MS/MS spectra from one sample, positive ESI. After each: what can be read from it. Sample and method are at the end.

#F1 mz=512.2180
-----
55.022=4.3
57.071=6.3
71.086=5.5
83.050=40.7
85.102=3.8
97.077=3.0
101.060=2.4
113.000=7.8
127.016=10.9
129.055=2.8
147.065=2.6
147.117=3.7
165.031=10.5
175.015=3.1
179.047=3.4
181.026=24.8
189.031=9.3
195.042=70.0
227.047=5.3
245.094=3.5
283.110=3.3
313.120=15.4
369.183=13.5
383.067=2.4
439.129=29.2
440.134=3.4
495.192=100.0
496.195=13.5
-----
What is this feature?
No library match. Ranked ion formulas (unconfirmed): C30H30N3O5+ (score 0.49, explains 89%); C21H40NO9P2+ (score 0.15, explains 92%); C25H35N3NaO5S+ (score 0.10, explains 92%). Losses from the precursor: NH3 to 495.192. Fragments with one fitting formula: 71.086 C5H11+, 57.071 C4H9+. Retention 131 s.

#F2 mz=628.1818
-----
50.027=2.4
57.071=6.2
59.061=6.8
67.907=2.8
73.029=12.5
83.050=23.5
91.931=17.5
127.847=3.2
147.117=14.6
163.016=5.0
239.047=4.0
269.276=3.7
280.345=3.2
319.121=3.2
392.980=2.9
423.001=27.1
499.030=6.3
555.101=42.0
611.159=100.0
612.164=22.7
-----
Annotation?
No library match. Ranked ion formulas (unconfirmed): C26H31FN3O14+ (score 0.55, explains 83%); C28H37BrF2N3O6+ (score 0.14, explains 83%); C29H30N3O13+ (score 0.10, explains 77%). Assuming C26H31FN3O14+: fragments: 611.159 C26H28FN2O14+, 499.030 C18H12FN2O14+, 423.001 C17H8FO12+, 163.016 C4H4FN2O4+, 147.117 C11H15+, 83.050 C5H7O+, 73.029 C3H5O2+, 59.061 C2H7N2+, 57.071 C4H9+. Losses from the precursor: NH3 to 611.159. Retention 125 s.

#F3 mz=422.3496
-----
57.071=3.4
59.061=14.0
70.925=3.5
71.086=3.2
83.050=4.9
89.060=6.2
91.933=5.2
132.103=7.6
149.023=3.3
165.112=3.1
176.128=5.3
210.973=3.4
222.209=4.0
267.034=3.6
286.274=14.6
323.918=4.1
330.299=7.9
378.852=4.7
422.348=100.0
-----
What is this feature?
Tentative composition C22H48NO6+. This scan alone may not settle the call. (p = 0.74). Retention 140 s.
Peak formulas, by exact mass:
m/z 57.071 C4H9+
m/z 71.086 C5H11+
m/z 83.050 C5H7O+
m/z 132.103 C6H14NO2+
m/z 165.112 C7H17O4+
m/z 176.128 C8H18NO3+
m/z 286.274 C17H36NO2+
m/z 330.299 C19H40NO3+ loss of C3H8O3
m/z 422.348 precursor

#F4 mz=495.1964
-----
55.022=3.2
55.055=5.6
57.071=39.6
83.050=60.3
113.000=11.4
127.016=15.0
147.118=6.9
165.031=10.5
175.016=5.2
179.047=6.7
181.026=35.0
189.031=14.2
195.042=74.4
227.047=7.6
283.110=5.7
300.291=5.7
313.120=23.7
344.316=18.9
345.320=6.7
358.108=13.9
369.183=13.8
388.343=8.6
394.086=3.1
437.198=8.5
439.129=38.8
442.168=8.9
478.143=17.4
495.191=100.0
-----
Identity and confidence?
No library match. Formula: undetermined. Fragments with one fitting formula: 147.118 C11H15+, 57.071 C4H9+, 55.055 C4H7+. Retention 136 s.

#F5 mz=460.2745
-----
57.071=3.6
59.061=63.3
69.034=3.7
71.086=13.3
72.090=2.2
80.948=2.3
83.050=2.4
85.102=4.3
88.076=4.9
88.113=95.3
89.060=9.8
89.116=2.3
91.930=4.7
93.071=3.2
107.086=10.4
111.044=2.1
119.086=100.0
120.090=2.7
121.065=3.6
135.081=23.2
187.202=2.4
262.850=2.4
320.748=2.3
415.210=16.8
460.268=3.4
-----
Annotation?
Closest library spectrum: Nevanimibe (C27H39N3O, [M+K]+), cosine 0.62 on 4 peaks; too weak to name it. Formula: undetermined. Fragments with one fitting formula: 119.086 C9H11+, 107.086 C8H11+, 89.060 C4H9O2+, 88.113 C5H14N+, 71.086 C5H11+, 59.061 C2H7N2+. Retention 180 s.

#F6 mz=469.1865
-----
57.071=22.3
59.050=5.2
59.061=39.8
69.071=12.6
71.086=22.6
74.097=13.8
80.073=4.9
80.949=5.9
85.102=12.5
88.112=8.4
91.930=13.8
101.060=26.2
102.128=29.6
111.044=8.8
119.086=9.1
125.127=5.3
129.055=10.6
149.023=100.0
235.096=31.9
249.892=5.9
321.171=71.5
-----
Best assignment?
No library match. Formula: undetermined. Fragments with one fitting formula: 119.086 C9H11+, 102.128 C6H16N+, 88.112 C5H14N+, 85.102 C6H13+, 74.097 C4H12N+, 71.086 C5H11+, 69.071 C5H9+, 59.061 C2H7N2+, 59.050 C3H7O+, 57.071 C4H9+. Retention 148 s.

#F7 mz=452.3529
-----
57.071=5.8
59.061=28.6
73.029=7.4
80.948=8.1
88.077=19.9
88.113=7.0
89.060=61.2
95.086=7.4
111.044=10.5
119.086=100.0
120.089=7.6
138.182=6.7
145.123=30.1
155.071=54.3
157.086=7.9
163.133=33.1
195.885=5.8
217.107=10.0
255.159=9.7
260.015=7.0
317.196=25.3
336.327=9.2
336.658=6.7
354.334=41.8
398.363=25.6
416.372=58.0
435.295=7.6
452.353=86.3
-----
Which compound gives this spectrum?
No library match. Formula: undetermined. Fragments with one fitting formula: 163.133 C8H19O3+, 119.086 C9H11+, 95.086 C7H11+, 89.060 C4H9O2+, 88.113 C5H14N+, 88.077 C4H10NO+, 73.029 C3H5O2+, 59.061 C2H7N2+, 57.071 C4H9+. Retention 152 s.

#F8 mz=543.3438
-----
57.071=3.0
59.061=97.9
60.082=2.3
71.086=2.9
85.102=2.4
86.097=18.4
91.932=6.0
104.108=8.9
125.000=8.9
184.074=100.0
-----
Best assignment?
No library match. Formula: undetermined. Fragments with one fitting formula: 104.108 C5H14NO+, 86.097 C5H12N+, 59.061 C2H7N2+. Retention 177 s.

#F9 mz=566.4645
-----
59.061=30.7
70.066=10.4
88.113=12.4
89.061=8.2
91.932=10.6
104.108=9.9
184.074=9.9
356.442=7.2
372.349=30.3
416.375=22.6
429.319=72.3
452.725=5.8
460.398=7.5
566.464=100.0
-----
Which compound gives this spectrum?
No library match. Formula: undetermined. Fragments with one fitting formula: 104.108 C5H14NO+, 89.061 C4H9O2+, 88.113 C5H14N+, 70.066 C4H8N+, 59.061 C2H7N2+. Retention 161 s.

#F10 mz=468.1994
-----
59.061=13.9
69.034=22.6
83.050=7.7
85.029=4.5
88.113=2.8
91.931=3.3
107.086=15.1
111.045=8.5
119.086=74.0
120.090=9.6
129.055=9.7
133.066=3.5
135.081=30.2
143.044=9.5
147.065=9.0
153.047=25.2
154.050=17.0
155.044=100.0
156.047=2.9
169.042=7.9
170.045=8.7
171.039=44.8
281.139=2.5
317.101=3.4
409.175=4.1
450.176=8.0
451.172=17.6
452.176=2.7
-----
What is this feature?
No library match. Ranked ion formulas (unconfirmed): C22H26N7O5+ (score 0.12, explains 91%). Fragments with one fitting formula: 119.086 C9H11+, 107.086 C8H11+, 59.061 C2H7N2+. Retention 138 s.

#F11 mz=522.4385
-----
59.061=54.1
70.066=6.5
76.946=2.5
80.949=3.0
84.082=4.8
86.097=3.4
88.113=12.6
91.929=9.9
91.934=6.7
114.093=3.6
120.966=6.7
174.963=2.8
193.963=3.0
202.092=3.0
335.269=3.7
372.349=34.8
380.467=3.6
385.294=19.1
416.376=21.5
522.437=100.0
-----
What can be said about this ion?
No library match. Formula: undetermined. Fragments with one fitting formula: 88.113 C5H14N+, 86.097 C5H12N+, 84.082 C5H10N+, 70.066 C4H8N+, 59.061 C2H7N2+. Retention 161 s.

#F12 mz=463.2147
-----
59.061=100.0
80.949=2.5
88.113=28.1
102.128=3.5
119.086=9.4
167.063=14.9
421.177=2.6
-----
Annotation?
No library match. Ranked ion formulas (unconfirmed): C27H32N2O3P+ (score 0.19, explains 80%); C28H32ClN2O2+ (score 0.14, explains 76%). Fragments with one fitting formula: 119.086 C9H11+, 88.113 C5H14N+, 59.061 C2H7N2+. Retention 153 s.

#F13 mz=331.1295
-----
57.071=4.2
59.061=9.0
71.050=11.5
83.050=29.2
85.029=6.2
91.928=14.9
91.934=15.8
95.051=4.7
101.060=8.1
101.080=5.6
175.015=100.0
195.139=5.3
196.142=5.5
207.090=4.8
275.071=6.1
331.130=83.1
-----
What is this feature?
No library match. Ranked ion formulas (unconfirmed): C17H19N2O5+ (score 0.32, explains 70%). Fragments with one fitting formula: 85.029 C4H5O2+, 59.061 C2H7N2+. Retention 135 s.

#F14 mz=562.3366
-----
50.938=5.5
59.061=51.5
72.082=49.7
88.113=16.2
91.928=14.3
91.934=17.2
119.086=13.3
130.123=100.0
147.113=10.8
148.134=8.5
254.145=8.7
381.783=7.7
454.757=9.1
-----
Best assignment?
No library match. Formula: undetermined. Fragments with one fitting formula: 148.134 C7H18NO2+, 119.086 C9H11+, 88.113 C5H14N+, 72.082 C4H10N+, 59.061 C2H7N2+. Retention 125 s.

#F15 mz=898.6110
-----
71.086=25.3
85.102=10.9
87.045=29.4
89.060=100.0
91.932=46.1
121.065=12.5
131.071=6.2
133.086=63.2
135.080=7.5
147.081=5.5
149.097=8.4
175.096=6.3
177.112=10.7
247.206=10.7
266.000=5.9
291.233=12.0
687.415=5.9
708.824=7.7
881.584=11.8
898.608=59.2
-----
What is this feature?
Tentatively CCCCCCCCCc1ccc(OCCOCCOCCOCCOCCOCCOCCOCCOCCOCCOCCOCCOCCOCCOCCO)cc1 or a related isomer (C45H84O16, [M+NH4]+). Likely class: Phenol ethers. (p = 0.53). Retention 174 s.
Possible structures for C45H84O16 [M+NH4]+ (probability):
CCCCCCCCCc1ccc(OCCOCCOCCOCCOCCOCCOCCOCCOCCOCCOCCOCCOCCOCCOCCO)cc1 38%
CCCCCCCCCc1ccccc1OCCOCCOCCOCCOCCOCCOCCOCCOCCOCCOCCOCCOCCOCCOCCO 6%
CCC(C)CCC(CC)c1ccc(OCCOCCOCCOCCOCCOCCOCCOCCOCCOCCOCCOCCOCCOCCOCCO)cc1 4%
CCCCCCC(C)(C)c1ccc(OCCOCCOCCOCCOCCOCCOCCOCCOCCOCCOCCOCCOCCOCCOCCO)cc1 4%
CCCCCC(C)(CC)c1ccc(OCCOCCOCCOCCOCCOCCOCCOCCOCCOCCOCCOCCOCCOCCOCCO)cc1 3%
something else 45%
Peak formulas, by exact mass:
m/z 71.086 C5H11+
m/z 85.102 C6H13+
m/z 87.045 C4H7O2+
m/z 89.060 C4H9O2+
m/z 121.065 C8H9O+
m/z 131.071 C6H11O3+
m/z 133.086 C6H13O3+
m/z 135.080 C9H11O+
m/z 147.081 C10H11O+
m/z 149.097 C10H13O+
m/z 175.096 C8H15O4+
m/z 177.112 C8H17O4+
m/z 247.206 C17H27O+
m/z 266.000 C3H8NO13+
m/z 291.233 C19H31O2+
m/z 687.415 C32H63O15+
m/z 881.584 C45H85O16+ loss of NH3
m/z 898.608 precursor

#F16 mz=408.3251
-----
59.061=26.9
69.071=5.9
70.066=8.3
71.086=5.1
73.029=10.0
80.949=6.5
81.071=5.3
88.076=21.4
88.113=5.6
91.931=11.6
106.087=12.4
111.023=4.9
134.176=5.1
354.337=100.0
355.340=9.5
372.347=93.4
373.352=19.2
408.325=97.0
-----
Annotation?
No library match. Formula: undetermined. Fragments with one fitting formula: 106.087 C4H12NO2+, 88.113 C5H14N+, 88.076 C4H10NO+, 81.071 C6H9+, 73.029 C3H5O2+, 71.086 C5H11+, 70.066 C4H8N+, 69.071 C5H9+, 59.061 C2H7N2+. Retention 154 s.

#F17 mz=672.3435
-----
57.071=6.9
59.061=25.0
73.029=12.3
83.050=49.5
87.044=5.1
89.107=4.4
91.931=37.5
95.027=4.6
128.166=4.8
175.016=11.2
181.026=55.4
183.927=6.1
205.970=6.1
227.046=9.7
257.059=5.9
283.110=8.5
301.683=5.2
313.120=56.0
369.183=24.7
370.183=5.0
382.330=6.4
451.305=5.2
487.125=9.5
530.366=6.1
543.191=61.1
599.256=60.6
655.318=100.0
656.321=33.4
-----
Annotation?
Likely formula C33H52O9P2 ([M+NH4]+, ion C33H56NO9P2+). (p = 0.74). Retention 171 s.
Possible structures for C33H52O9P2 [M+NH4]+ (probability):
CC(C)(C)c1ccc(OP(=O)(O)OCC2(CO)COP(=O)(Oc3ccc(C(C)(C)C)cc3C(C)(C)C)OC2)c(C(C)(C)C)c1 (in silico) 13%
something else 87%
Peak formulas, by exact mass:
m/z 57.071 C4H9+
m/z 73.029 C3H5O2+
m/z 83.050 C5H7O+
m/z 87.044 C4H7O2+
m/z 175.016 C6H8O4P+
m/z 181.026 C5H10O5P+
m/z 257.059 C11H14O5P+
m/z 283.110 C14H20O4P+
m/z 313.120 C15H22O5P+
m/z 369.183 C19H30O5P+
m/z 451.305 C26H43O6+
m/z 543.191 C25H37O9P2+
m/z 599.256 C29H45O9P2+ loss of C4H11N
m/z 655.318 C33H53O9P2+ loss of NH3

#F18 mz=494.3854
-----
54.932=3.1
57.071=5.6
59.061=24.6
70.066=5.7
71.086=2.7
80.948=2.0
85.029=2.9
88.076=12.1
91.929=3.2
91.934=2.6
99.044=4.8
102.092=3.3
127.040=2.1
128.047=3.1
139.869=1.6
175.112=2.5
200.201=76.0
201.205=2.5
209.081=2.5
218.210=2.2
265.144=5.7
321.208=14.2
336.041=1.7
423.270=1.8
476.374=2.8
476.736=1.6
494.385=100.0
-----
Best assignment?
Likely formula C29H51NO5 ([M+H]+, ion C29H52NO5+). (p = 0.72). Retention 160 s.
Peak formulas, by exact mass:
m/z 57.071 C4H9+
m/z 70.066 C4H8N+
m/z 88.076 C4H10NO+
m/z 99.044 C5H7O2+
m/z 102.092 C5H12NO+
m/z 200.201 C12H26NO+
m/z 265.144 C15H21O4+
m/z 321.208 C19H29O4+
m/z 494.385 precursor

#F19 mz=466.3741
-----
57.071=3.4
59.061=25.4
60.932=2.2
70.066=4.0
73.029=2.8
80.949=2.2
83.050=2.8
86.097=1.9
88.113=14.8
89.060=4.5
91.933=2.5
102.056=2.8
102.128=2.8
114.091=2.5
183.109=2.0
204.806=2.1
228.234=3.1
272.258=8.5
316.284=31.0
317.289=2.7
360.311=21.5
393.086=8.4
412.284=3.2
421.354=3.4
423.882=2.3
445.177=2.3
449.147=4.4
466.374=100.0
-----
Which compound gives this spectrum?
Tentative composition C24H52NO7+. (p = 0.53). Retention 117 s.
Peak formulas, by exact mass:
m/z 57.071 C4H9+
m/z 70.066 C4H8N+
m/z 73.029 C3H5O2+
m/z 83.050 C5H7O+
m/z 86.097 C5H12N+
m/z 88.113 C5H14N+
m/z 102.056 C4H8NO2+
m/z 102.128 C6H16N+
m/z 114.091 C6H12NO+
m/z 228.234 C14H30NO+
m/z 272.258 C16H34NO2+
m/z 316.284 C18H38NO3+
m/z 360.311 C20H42NO4+
m/z 421.354 C23H49O6+ loss of CH3NO
m/z 466.374 precursor

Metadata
Organism: Homo sapiens
Acquired on: Q-Exactive
Preparation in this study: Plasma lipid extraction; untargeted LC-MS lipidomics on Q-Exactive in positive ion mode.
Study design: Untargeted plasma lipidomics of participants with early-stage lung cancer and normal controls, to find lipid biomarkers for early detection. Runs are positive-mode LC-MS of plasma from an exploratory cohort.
Material: plasma
Method: positive mode LC-MS, Q-Exactive
Clinical group: early-stage lung cancer
Title: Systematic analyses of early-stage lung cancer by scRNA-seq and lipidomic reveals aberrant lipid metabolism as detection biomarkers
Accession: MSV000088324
